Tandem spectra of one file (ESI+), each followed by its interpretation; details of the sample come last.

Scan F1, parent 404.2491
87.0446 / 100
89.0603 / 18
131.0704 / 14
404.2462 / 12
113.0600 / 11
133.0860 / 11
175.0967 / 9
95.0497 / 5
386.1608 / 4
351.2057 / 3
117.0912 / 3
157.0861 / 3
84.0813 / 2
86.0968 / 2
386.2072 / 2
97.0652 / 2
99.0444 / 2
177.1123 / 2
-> Ion formula probably C16H38NO10+. Another ion of the same compound would help confirm this. Observed at 3.4 min.
Peaks:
87.0446 C4H7O2+
89.0603 C4H9O2+
95.0497 C6H7O+
113.0600 C6H9O2+
131.0704 C6H11O3+
175.0967 C8H15O4+
404.2462 precursor

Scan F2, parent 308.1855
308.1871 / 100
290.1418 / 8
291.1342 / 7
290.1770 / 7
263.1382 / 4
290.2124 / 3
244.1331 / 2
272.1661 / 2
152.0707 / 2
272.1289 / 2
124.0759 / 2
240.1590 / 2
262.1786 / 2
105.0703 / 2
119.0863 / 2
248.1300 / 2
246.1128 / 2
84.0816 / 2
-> Ion formula probably C17H26NO4+. Observed at 3.5 min.

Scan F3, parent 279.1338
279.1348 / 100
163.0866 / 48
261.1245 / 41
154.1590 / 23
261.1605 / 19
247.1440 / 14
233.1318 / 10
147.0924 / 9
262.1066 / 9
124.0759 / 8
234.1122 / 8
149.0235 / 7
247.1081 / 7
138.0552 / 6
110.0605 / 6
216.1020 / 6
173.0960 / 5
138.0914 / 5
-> Ion formula probably C14H19N2O4+. Observed at 3.5 min.
Peaks:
110.0605 C6H8NO+
124.0759 C7H10NO+
138.0552 C7H8NO2+
138.0914 C8H12NO+
147.0924 C9H11N2+
149.0235 C8H5O3+
163.0866 C9H11N2O+
173.0960 C12H13O+
216.1020 C13H14NO2+ (loss of CH5NO2)
234.1122 C13H16NO3+ (loss of CH3NO)
247.1081 C13H15N2O3+ (loss of CH4O)
261.1245 C14H17N2O3+ (loss of H2O)
279.1348 precursor

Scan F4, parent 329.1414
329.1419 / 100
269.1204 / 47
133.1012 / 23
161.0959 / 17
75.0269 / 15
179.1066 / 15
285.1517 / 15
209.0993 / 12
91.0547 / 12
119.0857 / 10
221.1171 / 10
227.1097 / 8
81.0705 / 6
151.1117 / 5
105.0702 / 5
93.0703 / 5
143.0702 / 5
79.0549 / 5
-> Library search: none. Formula candidates: C16H25O5S+, score 0.79. Top candidate: [M+H]+ of C16H24O5S. If C16H25O5S+: assigned ions: 285.1517 C15H25O3S+, 269.1204 C14H21O3S+, 227.1097 C12H19O2S+, 221.1171 C13H17O3+, 209.0993 C12H17OS+, 179.1066 C11H15O2+, 161.0959 C11H13O+, 151.1117 C10H15O+, 143.0702 C7H11O3+, 119.0857 C9H11+, 105.0702 C8H9+, 93.0703 C7H9+, 91.0547 C7H7+, 81.0705 C6H9+, 79.0549 C6H7+, 75.0269 C3H7S+. Losses from the precursor: CO2 to 285.1517, C2H4O2 to 269.1204. Observed at 3.6 min.

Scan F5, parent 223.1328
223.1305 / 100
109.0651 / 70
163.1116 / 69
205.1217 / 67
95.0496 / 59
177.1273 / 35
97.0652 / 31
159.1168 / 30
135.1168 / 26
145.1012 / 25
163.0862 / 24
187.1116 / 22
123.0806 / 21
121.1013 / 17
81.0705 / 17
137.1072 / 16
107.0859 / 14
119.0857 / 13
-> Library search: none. Formula: undetermined. Losses from the precursor: H2O to 205.1217, CH2O2 to 177.1273, C2H4O2 to 163.1116, CH2O2 + H2O to 159.1168. Small ions: 159.1168 C12H15+, 145.1012 C11H13+, 135.1168 C10H15+, 123.0806 C8H11O+, 119.0857 C9H11+, 109.0651 C7H9O+, 107.0859 C8H11+, 97.0652 C6H9O+, 95.0496 C6H7O+, 81.0705 C6H9+. Observed at 3.7 min.

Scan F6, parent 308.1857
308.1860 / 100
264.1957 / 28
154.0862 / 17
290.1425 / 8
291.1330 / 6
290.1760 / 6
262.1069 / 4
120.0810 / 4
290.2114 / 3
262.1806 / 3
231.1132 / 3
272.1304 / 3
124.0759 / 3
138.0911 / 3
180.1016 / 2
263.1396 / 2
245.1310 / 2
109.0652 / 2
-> Ion formula probably C17H26NO4+. Observed at 3.8 min.
Peaks:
109.0652 C7H9O+
120.0810 C8H10N+
124.0759 C7H10NO+
138.0911 C8H12NO+
154.0862 C8H12NO2+
180.1016 C10H14NO2+
262.1806 C16H24NO2+ (loss of CH2O2)
264.1957 C16H26NO2+ (loss of CO2)
290.1760 C17H24NO3+ (loss of H2O)
308.1860 precursor

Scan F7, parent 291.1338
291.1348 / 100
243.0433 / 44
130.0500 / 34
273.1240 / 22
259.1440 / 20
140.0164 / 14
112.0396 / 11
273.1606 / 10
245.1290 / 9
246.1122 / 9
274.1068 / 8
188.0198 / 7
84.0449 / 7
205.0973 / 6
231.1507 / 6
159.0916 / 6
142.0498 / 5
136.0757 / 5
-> Ion formula probably C15H19N2O4+. Observed at 3.8 min.
Possible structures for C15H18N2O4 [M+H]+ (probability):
18% O=C(O)CCC(NCCc1c[nH]c2ccccc12)C(=O)O
82% none of these
Peaks:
84.0449 C4H6NO+
112.0396 C5H6NO2+
130.0500 C5H8NO3+
136.0757 C8H10NO+
142.0498 C6H8NO3+
159.0916 C10H11N2+
205.0973 C11H13N2O2+ (loss of C4H6O2)
245.1290 C14H17N2O2+ (loss of CH2O2)
246.1122 C14H16NO3+ (loss of CH3NO)
273.1240 C15H17N2O3+ (loss of H2O)
291.1348 precursor

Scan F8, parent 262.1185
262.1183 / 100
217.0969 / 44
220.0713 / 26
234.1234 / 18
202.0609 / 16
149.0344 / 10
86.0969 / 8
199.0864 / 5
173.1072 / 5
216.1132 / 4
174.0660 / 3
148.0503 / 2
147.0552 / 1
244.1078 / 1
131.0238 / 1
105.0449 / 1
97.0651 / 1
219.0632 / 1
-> Likely Imazapyr, CC(C)C1(C)NC(c2ncccc2C(=O)O)=NC1=O (C13H15N3O3, [M+H]+). Likely class: Carboxylic acids and derivatives. Observed at 3.9 min.
Possible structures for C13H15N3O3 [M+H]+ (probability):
86% Imazapyr, CC(C)C1(C)NC(c2ncccc2C(=O)O)=NC1=O
14% none of these
Peaks:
86.0969 C5H12N+
148.0503 C7H6N3O+
149.0344 C7H5N2O2+
173.1072 C11H13N2+ (loss of C2H3NO3)
174.0660 C9H8N3O+ (loss of C4H8O2)
199.0864 C12H11N2O+ (loss of CH5NO2)
202.0609 C10H8N3O2+ (loss of C3H8O)
216.1132 C12H14N3O+ (loss of CH2O2)
217.0969 C12H13N2O2+ (loss of CH3NO)
220.0713 C10H10N3O3+ (loss of C3H6)
234.1234 C12H16N3O2+ (loss of CO)
262.1183 precursor

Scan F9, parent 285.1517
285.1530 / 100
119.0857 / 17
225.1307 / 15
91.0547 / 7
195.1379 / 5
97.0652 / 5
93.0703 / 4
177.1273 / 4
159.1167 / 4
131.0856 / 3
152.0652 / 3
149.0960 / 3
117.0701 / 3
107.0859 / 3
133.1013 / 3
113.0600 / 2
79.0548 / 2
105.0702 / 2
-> Ion formula probably C15H25O3S+. Observed at 3.9 min.
Peaks:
79.0548 C6H7+
91.0547 C7H7+
93.0703 C7H9+
97.0652 C6H9O+
105.0702 C8H9+
107.0859 C8H11+
113.0600 C6H9O2+
117.0701 C9H9+
119.0857 C9H11+
131.0856 C10H11+
149.0960 C10H13O+
152.0652 C9H12S+•
159.1167 C12H15+
177.1273 C12H17O+
195.1379 C12H19O2+ (loss of C3H6OS)
225.1307 C13H21OS+ (loss of C2H4O2)
285.1530 precursor

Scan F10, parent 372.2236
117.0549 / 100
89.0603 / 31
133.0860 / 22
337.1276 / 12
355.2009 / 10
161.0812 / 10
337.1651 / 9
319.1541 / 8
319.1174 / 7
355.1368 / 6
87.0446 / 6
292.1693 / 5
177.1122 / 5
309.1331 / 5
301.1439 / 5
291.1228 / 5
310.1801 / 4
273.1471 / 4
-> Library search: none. Formula: undetermined. Small ions: 161.0812 C7H13O4+, 117.0549 C5H9O3+, 89.0603 C4H9O2+, 87.0446 C4H7O2+. Commonly read as 89.0603 (polyethylene glycol unit), though other structures fit. Observed at 4.1 min.

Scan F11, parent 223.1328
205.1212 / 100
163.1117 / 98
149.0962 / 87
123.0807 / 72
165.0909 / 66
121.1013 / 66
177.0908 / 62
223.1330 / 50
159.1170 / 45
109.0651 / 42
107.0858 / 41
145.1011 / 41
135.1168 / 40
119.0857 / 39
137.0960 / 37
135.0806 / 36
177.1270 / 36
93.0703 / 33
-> The ion is C13H19O3+. Observed at 4.2 min.
Peaks:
93.0703 C7H9+
107.0858 C8H11+
109.0651 C7H9O+
119.0857 C9H11+
123.0807 C8H11O+
135.0806 C9H11O+ (loss of C4H8O2)
135.1168 C10H15+ (loss of C3H4O3)
137.0960 C9H13O+ (loss of C4H6O2)
145.1011 C11H13+ (loss of C2H6O3)
149.0962 C10H13O+ (loss of C3H6O2)
159.1170 C12H15+ (loss of CH2O2 + H2O)
163.1117 C11H15O+ (loss of C2H4O2)
165.0909 C10H13O2+ (loss of C3H6O)
177.0908 C11H13O2+ (loss of C2H6O)
177.1270 C12H17O+ (loss of CH2O2)
223.1330 precursor

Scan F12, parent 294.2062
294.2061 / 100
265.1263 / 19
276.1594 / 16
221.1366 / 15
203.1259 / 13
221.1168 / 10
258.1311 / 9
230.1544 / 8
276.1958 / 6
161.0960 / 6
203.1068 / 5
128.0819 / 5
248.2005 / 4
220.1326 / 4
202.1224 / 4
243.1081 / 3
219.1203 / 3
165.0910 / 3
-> Ion formula probably C17H28NO3+. Observed at 4.2 min.

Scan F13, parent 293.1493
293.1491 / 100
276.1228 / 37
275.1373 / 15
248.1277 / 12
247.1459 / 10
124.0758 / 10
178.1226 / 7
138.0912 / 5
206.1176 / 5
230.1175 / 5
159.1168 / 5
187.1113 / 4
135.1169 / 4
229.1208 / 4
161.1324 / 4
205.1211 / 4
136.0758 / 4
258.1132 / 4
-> Ion C15H21N2O4+, likely [M+H]+ of C15H20N2O4; structure open. Observed at 4.3 min.
Possible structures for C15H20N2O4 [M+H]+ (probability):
17% Bripiodionen, CC(C)C1OC(=C2C(=O)C(CC(N)=O)N=C2O)C=CC1C
9% Epiderstatin, CC1CC(C)C(O)=NC1=CC(=O)CC1CC(=O)N=C(O)C1
74% none of these
Peaks:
124.0758 C7H10NO+
135.1169 C10H15+
136.0758 C8H10NO+
138.0912 C8H12NO+
159.1168 C12H15+
161.1324 C12H17+
178.1226 C11H16NO+
187.1113 C13H15O+
206.1176 C12H16NO2+ (loss of C3H5NO2)
230.1175 C14H16NO2+ (loss of CH5NO2)
248.1277 C14H18NO3+ (loss of CH3NO)
258.1132 C15H16NO3+ (loss of H2O + NH3)
276.1228 C15H18NO4+ (loss of NH3)
293.1491 precursor

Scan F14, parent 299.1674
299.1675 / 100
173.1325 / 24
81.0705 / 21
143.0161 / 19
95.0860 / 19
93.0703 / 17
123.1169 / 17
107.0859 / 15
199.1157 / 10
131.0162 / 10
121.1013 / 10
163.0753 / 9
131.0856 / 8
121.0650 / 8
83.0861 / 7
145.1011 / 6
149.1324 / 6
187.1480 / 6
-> Ion formula probably C16H27O3S+. Observed at 4.5 min.
Peaks:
81.0705 C6H9+
83.0861 C6H11+
93.0703 C7H9+
95.0860 C7H11+
107.0859 C8H11+
121.0650 C8H9O+
123.1169 C9H15+
131.0162 C5H7O2S+
131.0856 C10H11+
143.0161 C6H7O2S+
145.1011 C11H13+
149.1324 C11H17+
163.0753 C10H11O2+
173.1325 C13H17+
187.1480 C14H19+
199.1157 C11H19OS+
299.1675 precursor

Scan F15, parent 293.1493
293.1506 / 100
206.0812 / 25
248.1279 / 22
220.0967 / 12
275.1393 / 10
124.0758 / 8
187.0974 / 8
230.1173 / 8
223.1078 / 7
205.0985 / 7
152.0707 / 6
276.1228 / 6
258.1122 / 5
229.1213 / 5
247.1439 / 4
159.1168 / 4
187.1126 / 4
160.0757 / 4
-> The ion is C15H21N2O4+. This scan alone may not settle the call. Observed at 4.6 min.
Peaks:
124.0758 C7H10NO+
152.0707 C8H10NO2+
159.1168 C12H15+
160.0757 C10H10NO+
187.0974 C9H15O4+
187.1126 C13H15O+
205.0985 C11H13N2O2+ (loss of C4H8O2)
206.0812 C11H12NO3+ (loss of C4H9NO)
220.0967 C12H14NO3+ (loss of C3H7NO)
223.1078 C11H15N2O3+ (loss of C4H6O)
230.1173 C14H16NO2+ (loss of CH5NO2)
247.1439 C14H19N2O2+ (loss of CH2O2)
248.1279 C14H18NO3+ (loss of CH3NO)
258.1122 C15H16NO3+ (loss of H2O + NH3)
275.1393 C15H19N2O3+ (loss of H2O)
276.1228 C15H18NO4+ (loss of NH3)
293.1506 precursor

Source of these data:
Source given for the study: environmental samples
MS platform: Q Exactive
Material: seawater extracted on PPL resin
Setting: coastal seawater pier
Storage ph: 7
Treatment: xenobiotic mix spike
Time: 20 h
Dose: 10 ng
Data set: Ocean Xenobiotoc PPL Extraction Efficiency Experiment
Tags: DOM, Xenobiotics, PPL Solid Phase Extraction, Extraction Efficiency, Non-Targeted Screening
Repository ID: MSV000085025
